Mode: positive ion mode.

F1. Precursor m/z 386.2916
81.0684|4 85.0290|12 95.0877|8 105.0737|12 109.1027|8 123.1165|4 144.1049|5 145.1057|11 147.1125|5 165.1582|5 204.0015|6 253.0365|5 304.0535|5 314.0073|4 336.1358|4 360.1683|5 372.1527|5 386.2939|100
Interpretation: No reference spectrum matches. No confident formula. Fragments with one fitting formula: 147.1125 C6H15N2O2+, 123.1165 C9H15+, 85.0290 C4H5O2+. Retention 4.8 min.

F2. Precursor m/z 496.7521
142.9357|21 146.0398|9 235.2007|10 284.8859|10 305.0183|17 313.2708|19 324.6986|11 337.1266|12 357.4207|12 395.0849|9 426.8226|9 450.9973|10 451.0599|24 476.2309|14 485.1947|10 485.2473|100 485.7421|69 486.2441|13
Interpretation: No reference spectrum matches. No confident formula. Retention 4.7 min.

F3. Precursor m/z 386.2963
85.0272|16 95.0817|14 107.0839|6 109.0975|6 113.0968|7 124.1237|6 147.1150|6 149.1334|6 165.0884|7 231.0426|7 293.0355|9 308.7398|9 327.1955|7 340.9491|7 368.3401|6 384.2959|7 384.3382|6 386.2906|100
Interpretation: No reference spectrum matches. No confident formula. Fragments with one fitting formula: 149.1334 C11H17+, 113.0968 C7H13O+. Retention 4.8 min.

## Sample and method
Organism or sample type: Homo sapiens
Instrument: impact
Preparation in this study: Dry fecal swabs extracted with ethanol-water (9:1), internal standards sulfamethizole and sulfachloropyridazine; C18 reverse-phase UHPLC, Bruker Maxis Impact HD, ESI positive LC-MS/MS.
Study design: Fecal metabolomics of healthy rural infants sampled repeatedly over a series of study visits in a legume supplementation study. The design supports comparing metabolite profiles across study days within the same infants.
Time: day 2
Material: feces
Clinical group: healthy
Method: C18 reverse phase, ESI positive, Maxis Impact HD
Extract: ethanol-water (9:1)
Dataset: Malawi Legume Study
Keywords: Stool, metabolomics
